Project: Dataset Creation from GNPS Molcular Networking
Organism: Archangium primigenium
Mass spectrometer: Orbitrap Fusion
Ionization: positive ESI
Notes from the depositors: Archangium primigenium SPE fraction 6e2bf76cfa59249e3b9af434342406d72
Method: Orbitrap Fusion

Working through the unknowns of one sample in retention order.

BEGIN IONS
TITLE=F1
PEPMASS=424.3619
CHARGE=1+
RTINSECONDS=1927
57.0333 651 C3H5O+
57.0697 332 C4H9+
59.0490 490 C3H7O+
69.0697 486 C5H9+
81.0696 376 C6H9+
87.0437 281 C4H7O2+
89.0594 999
95.0851 361 C7H11+
101.0594 254 C5H9O2+
109.1008 453 C8H13+
119.0851 390 C9H11+
121.1006 308 C9H13+
133.0855 612
380.2107 333
END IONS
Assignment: [M+NH4]+ of C22H46O6; probably Laureth-5, CCCCCCCCCCCCOCCOCCOCCOCCOCCO or a near isomer. This scan alone may not settle the call.
Possible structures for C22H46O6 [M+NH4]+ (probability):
- Laureth-5, CCCCCCCCCCCCOCCOCCOCCOCCOCCO 0.38
- not listed 0.62

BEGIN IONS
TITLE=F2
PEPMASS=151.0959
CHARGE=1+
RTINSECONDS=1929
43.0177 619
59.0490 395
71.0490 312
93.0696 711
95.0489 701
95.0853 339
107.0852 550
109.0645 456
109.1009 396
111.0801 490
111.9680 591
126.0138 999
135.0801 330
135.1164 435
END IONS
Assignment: Composition C6H15O4+; not identified further. Possibly formed in the source. Much of the strong signal is not assigned to this ion.

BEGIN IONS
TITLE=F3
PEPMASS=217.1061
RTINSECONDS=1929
57.0697 191 C4H9+
71.0490 146 C4H7O+
89.0594 179 C4H9O2+
90.0547 197
105.0695 164 C8H9+
111.0437 468 C6H7O2+
129.0543 148 C6H9O3+ (C4H8O2 lost)
155.0699 770 C8H11O3+ (C2H6O2 lost)
157.1008 198
159.1164 185
170.1536 538
173.0804 999 C8H13O4+ (C2H4O lost)
199.1476 468
217.1064 873 C10H17O5+ (precursor)
END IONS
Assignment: [M+H]+ of C10H16O5; a weak lead is Lactone G (AA-DEG), O=C1CCCCC(=O)OCCOCCO1 or something close to it.
Possible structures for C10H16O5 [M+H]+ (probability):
- Lactone G (AA-DEG), O=C1CCCCC(=O)OCCOCCO1 0.25
- not listed 0.75

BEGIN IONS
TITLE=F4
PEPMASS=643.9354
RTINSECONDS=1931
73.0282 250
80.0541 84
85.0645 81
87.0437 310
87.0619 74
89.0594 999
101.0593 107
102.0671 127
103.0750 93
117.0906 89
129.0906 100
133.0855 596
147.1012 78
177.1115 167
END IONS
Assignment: Small ions: 147.1012 C7H15O3+, 129.0906 C7H13O2+, 117.0906 C6H13O2+, 103.0750 C5H11O2+, 101.0593 C5H9O2+, 89.0594 C4H9O2+, 87.0437 C4H7O2+, 85.0645 C5H9O+, 73.0282 C3H5O2+. Commonly read as 89.0594 (polyethylene glycol unit), though other structures fit.

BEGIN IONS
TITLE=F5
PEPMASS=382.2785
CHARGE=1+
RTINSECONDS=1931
57.0697 45 C4H9+
59.0490 154 C3H7O+
71.0854 46 C5H11+
73.0282 37
81.0696 30
87.0437 999 C4H7O2+
89.0594 142 C4H9O2+
101.0594 82 C5H9O2+
106.0493 61
115.0750 38
117.0908 50 C6H13O2+
133.0855 57
171.1375 230 C10H19O2+
195.1221 34
END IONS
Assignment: C18H40NO7+; most likely C18H36O7 as [M+NH4]+. No structure assigned.

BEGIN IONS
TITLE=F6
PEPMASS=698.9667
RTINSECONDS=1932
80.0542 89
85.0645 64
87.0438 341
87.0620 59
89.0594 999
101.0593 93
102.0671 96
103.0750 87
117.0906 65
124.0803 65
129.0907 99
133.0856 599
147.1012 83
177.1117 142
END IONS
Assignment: Small ions: 147.1012 C7H15O3+, 129.0907 C7H13O2+, 117.0906 C6H13O2+, 103.0750 C5H11O2+, 101.0593 C5H9O2+, 89.0594 C4H9O2+, 87.0438 C4H7O2+, 85.0645 C5H9O+. Commonly read as 89.0594 (polyethylene glycol unit), though other structures fit.

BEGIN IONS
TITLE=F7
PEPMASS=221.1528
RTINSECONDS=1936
57.0697 369 C4H9+
59.0490 237 C3H7O+
87.0437 357 C4H7O2+
109.1008 172 C8H13+
111.0801 179 C7H11O+
137.0958 174 C9H13O+ (C5H8O lost)
144.9816 999
145.9658 171
162.9921 179
165.0904 180 C10H13O2+ (C4H8 lost)
175.1476 240 C13H19+ (CH2O2 lost)
193.1582 302 C13H21O+ (CO lost)
203.1790 178
221.1531 480 C14H21O2+ (precursor)
END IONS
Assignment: C14H21O2+; most likely C14H20O2 as [M+H]+. No structure assigned.

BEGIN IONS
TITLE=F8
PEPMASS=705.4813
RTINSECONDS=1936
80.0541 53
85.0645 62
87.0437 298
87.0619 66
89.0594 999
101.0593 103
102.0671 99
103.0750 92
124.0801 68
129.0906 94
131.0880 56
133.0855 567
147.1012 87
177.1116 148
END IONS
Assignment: Small ions: 147.1012 C7H15O3+, 129.0906 C7H13O2+, 103.0750 C5H11O2+, 101.0593 C5H9O2+, 89.0594 C4H9O2+, 87.0437 C4H7O2+, 85.0645 C5H9O+. Commonly read as 89.0594 (polyethylene glycol unit), though other structures fit.

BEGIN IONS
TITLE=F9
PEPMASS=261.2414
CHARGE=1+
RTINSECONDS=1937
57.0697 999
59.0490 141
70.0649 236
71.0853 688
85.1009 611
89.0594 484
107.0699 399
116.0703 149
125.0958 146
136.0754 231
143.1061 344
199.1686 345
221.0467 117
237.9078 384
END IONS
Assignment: Small ions: 107.0699 C4H11O3+, 89.0594 C4H9O2+, 85.1009 C6H13+, 71.0853 C5H11+, 59.0490 C3H7O+, 57.0697 C4H9+. Commonly read as 89.0594 (polyethylene glycol unit), though other structures fit.

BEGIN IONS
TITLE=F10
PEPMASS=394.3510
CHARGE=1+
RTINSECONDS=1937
57.0697 161 C4H9+
59.0490 139 C3H7O+
71.0853 173 C5H11+
74.0962 174
85.1009 131 C6H13+
87.0438 502 C4H7O2+
89.0594 405
107.0700 53 C4H11O3+
133.0855 234
177.1115 66
195.1222 320 C8H19O5+
199.1683 59 C12H23O2+
227.2000 999
228.2033 98
END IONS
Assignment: Ion formula probably C21H48NO5+.

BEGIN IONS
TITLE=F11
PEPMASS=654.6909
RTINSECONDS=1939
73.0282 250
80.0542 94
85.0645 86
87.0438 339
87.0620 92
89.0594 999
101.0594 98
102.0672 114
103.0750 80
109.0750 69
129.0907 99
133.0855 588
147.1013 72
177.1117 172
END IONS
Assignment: Small ions: 147.1013 C7H15O3+, 129.0907 C7H13O2+, 103.0750 C5H11O2+, 101.0594 C5H9O2+, 89.0594 C4H9O2+, 87.0438 C4H7O2+, 85.0645 C5H9O+, 73.0282 C3H5O2+. Commonly read as 89.0594 (polyethylene glycol unit), though other structures fit.

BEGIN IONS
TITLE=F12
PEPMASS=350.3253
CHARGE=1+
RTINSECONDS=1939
57.0697 184 C4H9+
59.0490 67 C3H7O+
71.0853 174 C5H11+
85.1009 132 C6H13+
87.0437 208 C4H7O2+
89.0594 285
101.0593 444 C5H9O2+
133.0855 111
151.0960 243 C6H15O4+
227.1999 999
228.2033 110
END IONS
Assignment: C19H44NO4+; most likely C19H40O4 as [M+NH4]+. No structure assigned.
Possible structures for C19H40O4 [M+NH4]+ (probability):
- 2-[2-(2-tridecoxyethoxy)ethoxy]ethanol, CCCCCCCCCCCCCOCCOCCOCCO 0.45
- 2-[2-[2-(11-methyldodecoxy)ethoxy]ethoxy]ethanol, CC(C)CCCCCCCCCCOCCOCCOCCO 0.05
- not listed 0.50

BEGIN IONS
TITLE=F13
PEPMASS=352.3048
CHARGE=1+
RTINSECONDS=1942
57.0697 226 C4H9+
59.0489 163 C3H7O+
71.0853 284 C5H11+
85.1008 235 C6H13+
87.0437 381 C4H7O2+
89.0594 999
101.0593 801 C5H9O2+
102.0626 77
115.0748 115 C6H11O2+
133.0855 445
151.0960 144 C6H15O4+
195.1221 294 C8H19O5+
228.2032 248
335.2781 103 C18H39O5+ (NH3 lost)
END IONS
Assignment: [M+NH4]+ of C18H38O5; a weak lead is 2-[2-[2-(2-decoxyethoxy)ethoxy]ethoxy]ethanol, CCCCCCCCCCOCCOCCOCCOCCO or something close to it. Class: Organooxygen compounds.

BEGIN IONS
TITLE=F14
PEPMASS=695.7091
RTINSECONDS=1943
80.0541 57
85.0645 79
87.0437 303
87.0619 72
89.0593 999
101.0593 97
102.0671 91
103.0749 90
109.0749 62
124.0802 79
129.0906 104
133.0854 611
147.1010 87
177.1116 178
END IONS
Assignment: Small ions: 147.1010 C7H15O3+, 129.0906 C7H13O2+, 103.0749 C5H11O2+, 101.0593 C5H9O2+, 89.0593 C4H9O2+, 87.0437 C4H7O2+, 85.0645 C5H9O+. Commonly read as 89.0593 (polyethylene glycol unit), though other structures fit.

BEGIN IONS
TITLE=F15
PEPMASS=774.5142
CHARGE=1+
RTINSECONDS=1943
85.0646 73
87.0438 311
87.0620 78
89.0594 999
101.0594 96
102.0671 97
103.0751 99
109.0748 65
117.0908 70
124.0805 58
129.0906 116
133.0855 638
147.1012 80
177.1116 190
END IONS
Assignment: Small ions: 147.1012 C7H15O3+, 129.0906 C7H13O2+, 117.0908 C6H13O2+, 103.0751 C5H11O2+, 101.0594 C5H9O2+, 89.0594 C4H9O2+, 87.0438 C4H7O2+, 85.0646 C5H9O+. Commonly read as 89.0594 (polyethylene glycol unit), though other structures fit.

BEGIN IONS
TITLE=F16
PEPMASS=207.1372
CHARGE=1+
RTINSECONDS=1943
57.0333 51 C3H5O+
59.0489 211 C3H7O+
73.0645 999 C4H9O+
130.9660 205
131.1062 42 C7H15O2+ (C6H4 lost)
131.9500 93
END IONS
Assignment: Ion formula probably C13H19O2+.

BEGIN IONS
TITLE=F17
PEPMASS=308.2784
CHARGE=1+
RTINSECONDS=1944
57.0697 265 C4H9+
59.0490 655 C3H7O+
71.0853 299 C5H11+
73.0282 101 C3H5O2+
85.1009 274 C6H13+
87.0437 98 C4H7O2+
89.0594 999
101.0593 103 C5H9O2+
107.0699 66 C4H11O3+
117.0906 101 C6H13O2+
133.0855 268
151.0960 599 C6H15O4+
219.8746 68
291.2517 75 C16H35O4+ (NH3 lost)
END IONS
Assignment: [M+NH4]+ of C16H34O4; a weak lead is 2-[2-(2-decoxyethoxy)ethoxy]ethanol, CCCCCCCCCCOCCOCCOCCO or something close to it. Class: Organooxygen compounds.
Possible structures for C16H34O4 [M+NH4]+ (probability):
- 2-[2-(2-decoxyethoxy)ethoxy]ethanol, CCCCCCCCCCOCCOCCOCCO 0.14
- not listed 0.86

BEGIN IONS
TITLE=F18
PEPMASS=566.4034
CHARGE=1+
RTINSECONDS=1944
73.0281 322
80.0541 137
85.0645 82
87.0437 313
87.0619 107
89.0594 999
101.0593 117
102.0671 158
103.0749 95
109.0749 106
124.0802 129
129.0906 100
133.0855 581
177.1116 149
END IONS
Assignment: Tentative formulas, best first: C32H56NO7+ 0.59. If C32H56NO7+: peaks explained: 129.0906 C7H13O2+, 103.0749 C5H11O2+, 101.0593 C5H9O2+, 87.0437 C4H7O2+, 85.0645 C5H9O+, 73.0281 C3H5O2+.

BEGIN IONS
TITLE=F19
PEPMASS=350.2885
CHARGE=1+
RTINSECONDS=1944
57.0697 196 C4H9+
59.0490 52 C3H7O+
71.0853 188 C5H11+
85.1009 146 C6H13+
87.0438 215 C4H7O2+
89.0594 320
101.0593 431 C5H9O2+
133.0855 126
151.0961 242 C6H15O4+
199.1685 35
227.2000 999
228.2034 96
END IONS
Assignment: C18H40NO5+; most likely C18H36O5 as [M+NH4]+. No structure assigned.
Possible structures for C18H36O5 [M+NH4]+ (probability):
- 2-[2-(2-hydroxyethoxy)ethoxy]ethyl dodecanoate, CCCCCCCCCCCC(=O)OCCOCCOCCO 0.23
- not listed 0.77

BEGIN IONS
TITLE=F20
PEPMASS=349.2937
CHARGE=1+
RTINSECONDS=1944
57.0697 213 C4H9+
59.0490 51 C3H7O+
71.0853 192 C5H11+
85.1009 147 C6H13+
87.0437 228 C4H7O2+
89.0594 305
101.0593 401 C5H9O2+
133.0856 117
151.0960 257 C6H15O4+
199.1687 47
227.1999 999
228.2031 92
END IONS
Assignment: Ion formula probably C19H41O5+. Class: Organooxygen compounds.

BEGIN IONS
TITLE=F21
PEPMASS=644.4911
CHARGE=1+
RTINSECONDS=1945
73.0281 270 C3H5O2+
80.0541 86
85.0644 91 C5H9O+
87.0437 306 C4H7O2+
89.0593 999 C4H9O2+
99.0800 96 C6H11O+
101.0592 109 C5H9O2+
102.0671 104
117.0905 133 C6H13O2+
124.0802 92
129.0906 93 C7H13O2+
133.0854 624
147.1012 87 C7H15O3+
177.1115 156 C8H17O4+
END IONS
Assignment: Ion formula probably C32H70NO11+.

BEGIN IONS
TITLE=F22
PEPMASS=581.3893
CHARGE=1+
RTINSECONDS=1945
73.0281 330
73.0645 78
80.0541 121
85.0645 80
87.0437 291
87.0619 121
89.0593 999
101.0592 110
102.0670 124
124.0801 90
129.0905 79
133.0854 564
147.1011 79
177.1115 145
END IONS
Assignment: Small ions: 147.1011 C7H15O3+, 129.0905 C7H13O2+, 101.0592 C5H9O2+, 89.0593 C4H9O2+, 87.0437 C4H7O2+, 85.0645 C5H9O+, 73.0645 C4H9O+, 73.0281 C3H5O2+. Commonly read as 89.0593 (polyethylene glycol unit), though other structures fit. Tentative formulas, best first: C30H53N4O7+ 0.16.

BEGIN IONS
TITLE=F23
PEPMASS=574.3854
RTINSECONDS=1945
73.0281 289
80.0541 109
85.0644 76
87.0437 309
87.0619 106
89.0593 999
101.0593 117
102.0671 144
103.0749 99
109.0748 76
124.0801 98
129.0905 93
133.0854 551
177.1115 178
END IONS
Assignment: Small ions: 129.0905 C7H13O2+, 103.0749 C5H11O2+, 101.0593 C5H9O2+, 89.0593 C4H9O2+, 87.0437 C4H7O2+, 85.0644 C5H9O+, 73.0281 C3H5O2+. Commonly read as 89.0593 (polyethylene glycol unit), though other structures fit. Tentative formulas, best first: C30H57NO7P+ 0.27.

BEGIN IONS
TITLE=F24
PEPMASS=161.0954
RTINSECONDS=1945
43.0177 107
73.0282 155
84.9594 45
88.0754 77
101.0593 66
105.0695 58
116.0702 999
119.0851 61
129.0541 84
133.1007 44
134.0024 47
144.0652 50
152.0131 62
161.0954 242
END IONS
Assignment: Composition C11H13O+; not identified further. This ion alone may not settle the call. Much of the strong signal is not assigned to this ion.

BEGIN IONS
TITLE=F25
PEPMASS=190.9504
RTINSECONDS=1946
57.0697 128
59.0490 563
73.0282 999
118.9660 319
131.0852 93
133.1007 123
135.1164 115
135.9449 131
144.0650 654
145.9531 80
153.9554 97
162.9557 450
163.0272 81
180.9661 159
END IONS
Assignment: Neutral losses: CO to 162.9557.

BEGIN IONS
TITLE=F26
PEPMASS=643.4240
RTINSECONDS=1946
73.0282 269 C3H5O2+
80.0542 88
85.0645 84 C5H9O+
87.0437 290 C4H7O2+
87.0619 85
89.0594 999 C4H9O2+
101.0593 121 C5H9O2+
102.0671 120
103.0750 94 C5H11O2+
124.0802 87
129.0907 115 C7H13O2+
133.0855 594
147.1011 87 C7H15O3+
177.1116 180 C8H17O4+
END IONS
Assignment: Ion formula probably C31H63O13+.

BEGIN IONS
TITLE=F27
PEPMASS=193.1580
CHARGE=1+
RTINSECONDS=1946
46.0650 640
57.0697 190 C4H9+
59.0490 999 C3H7O+
87.0437 114
107.0851 89 C8H11+ (C5H10O lost)
119.0850 99 C9H11+ (C4H10O lost)
133.1007 210
135.1163 240 C10H15+ (C3H6O lost)
137.0593 122
147.1165 162 C11H15+ (C2H6O lost)
167.0549 129
175.1113 128
175.1476 219 C13H19+ (H2O lost)
193.1581 518 C13H21O+ (precursor)
END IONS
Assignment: C13H21O+; most likely C13H20O as [M+H]+. No structure assigned.

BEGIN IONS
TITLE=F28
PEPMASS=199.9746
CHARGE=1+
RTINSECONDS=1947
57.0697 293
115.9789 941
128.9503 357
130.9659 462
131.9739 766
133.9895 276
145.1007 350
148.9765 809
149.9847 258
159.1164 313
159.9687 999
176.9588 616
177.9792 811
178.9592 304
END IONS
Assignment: Likely inorganic or metal-containing ion.

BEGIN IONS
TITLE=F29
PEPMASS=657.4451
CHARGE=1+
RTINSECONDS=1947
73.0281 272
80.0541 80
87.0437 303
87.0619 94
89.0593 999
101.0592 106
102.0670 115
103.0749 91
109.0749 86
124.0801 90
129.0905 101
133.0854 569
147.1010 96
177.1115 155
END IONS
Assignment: Small ions: 147.1010 C7H15O3+, 129.0905 C7H13O2+, 103.0749 C5H11O2+, 101.0592 C5H9O2+, 89.0593 C4H9O2+, 87.0437 C4H7O2+, 73.0281 C3H5O2+. Commonly read as 89.0593 (polyethylene glycol unit), though other structures fit.
